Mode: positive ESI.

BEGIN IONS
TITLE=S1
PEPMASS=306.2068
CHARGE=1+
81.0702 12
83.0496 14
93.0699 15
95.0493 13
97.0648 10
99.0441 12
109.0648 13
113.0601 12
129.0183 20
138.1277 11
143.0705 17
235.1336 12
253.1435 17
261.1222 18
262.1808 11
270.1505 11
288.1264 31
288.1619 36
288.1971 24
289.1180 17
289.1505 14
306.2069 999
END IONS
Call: Ion formula C18H28NO3+; adduct and structure open. Estimated probability 0.93. Observed at 195 s.
Peak assignments: 81.0702 C6H9+; 83.0496 C5H7O+; 93.0699 C7H9+; 95.0493 C6H7O+; 97.0648 C6H9O+; 99.0441 C5H7O2+; 109.0648 C7H9O+ (C11H19NO2 lost); 113.0601 C6H9O2+ (C12H19NO lost); 138.1277 C9H16N+ (C9H12O3 lost); 143.0705 C7H11O3+ (C11H17N lost); 235.1336 C14H19O3+ (C4H9N lost); 262.1808 C16H24NO2+ (C2H4O lost); 288.1971 C18H26NO2+ (H2O lost); 306.2069 C18H28NO3+ (precursor)
Chance of each structure for C18H27NO3 [M+H]+: CC12C=CC(=O)CC1CCC1C2NCC2(C)C(O)C(O)CC12: 0.10; CC12C=CC(O)=CC1CCC1C2OCC2(C)C(N)C(O)CC12: 0.05; CC12C=CC(O)=CC1CCC1C2NCC2(C)C(O)C(O)CC12: 0.04; none of these: 0.81

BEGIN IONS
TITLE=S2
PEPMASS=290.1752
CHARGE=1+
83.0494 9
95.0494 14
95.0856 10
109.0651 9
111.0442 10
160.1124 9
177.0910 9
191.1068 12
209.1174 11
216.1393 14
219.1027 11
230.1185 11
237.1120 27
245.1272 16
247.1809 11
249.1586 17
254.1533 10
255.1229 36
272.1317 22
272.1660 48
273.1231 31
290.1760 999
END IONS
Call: Ion formula C17H24NO3+; adduct and structure open. Estimated probability 1.00. Observed at 181 s.
Peak assignments: 83.0494 C5H7O+; 95.0494 C6H7O+ (C11H17NO2 lost); 95.0856 C7H11+ (C10H13NO3 lost); 109.0651 C7H9O+ (C10H15NO2 lost); 111.0442 C6H7O2+ (C11H17NO lost); 160.1124 C11H14N+ (C6H10O3 lost); 177.0910 C11H13O2+ (C6H11NO lost); 191.1068 C12H15O2+ (C5H9NO lost); 209.1174 C12H17O3+ (C5H7N lost); 216.1393 C14H18NO+ (C3H6O2 lost); 219.1027 C13H15O3+ (C4H9N lost); 230.1185 C14H16NO2+ (C3H8O lost); 254.1533 C17H20NO+ (2 H2O lost); 290.1760 C17H24NO3+ (precursor)

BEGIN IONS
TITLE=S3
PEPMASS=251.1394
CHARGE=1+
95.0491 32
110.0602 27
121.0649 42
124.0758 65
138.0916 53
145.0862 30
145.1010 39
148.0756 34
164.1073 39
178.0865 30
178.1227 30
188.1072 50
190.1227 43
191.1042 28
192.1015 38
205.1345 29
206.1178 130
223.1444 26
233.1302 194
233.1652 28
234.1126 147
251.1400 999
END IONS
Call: Ion C13H19N2O3+, likely [M+H]+ of C13H18N2O3; structure open. Estimated probability 0.70. Observed at 187 s.
Peak assignments: 95.0491 C6H7O+ (C7H12N2O2 lost); 110.0602 C6H8NO+ (C7H11NO2 lost); 121.0649 C8H9O+ (C5H10N2O2 lost); 124.0758 C7H10NO+ (C6H9NO2 lost); 138.0916 C8H12NO+ (C5H7NO2 lost); 145.0862 C7H13O3+ (C6H6N2 lost); 145.1010 C11H13+ (C2H6N2O3 lost); 148.0756 C9H10NO+ (C4H9NO2 lost); 164.1073 C10H14NO+ (C3H5NO2 lost); 178.0865 C10H12NO2+ (C3H7NO lost); 178.1227 C11H16NO+ (C2H3NO2 lost); 188.1072 C12H14NO+ (CH5NO2 lost); 190.1227 C12H16NO+ (CH3NO2 lost); 192.1015 C11H14NO2+ (C2H5NO lost); 205.1345 C12H17N2O+ (CH2O2 lost); 206.1178 C12H16NO2+ (CH3NO lost); 223.1444 C12H19N2O2+ (CO lost); 234.1126 C13H16NO3+ (NH3 lost); 251.1400 C13H19N2O3+ (precursor)

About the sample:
Source given for the study: environmental samples
Mass spectrometer: Q Exactive
Study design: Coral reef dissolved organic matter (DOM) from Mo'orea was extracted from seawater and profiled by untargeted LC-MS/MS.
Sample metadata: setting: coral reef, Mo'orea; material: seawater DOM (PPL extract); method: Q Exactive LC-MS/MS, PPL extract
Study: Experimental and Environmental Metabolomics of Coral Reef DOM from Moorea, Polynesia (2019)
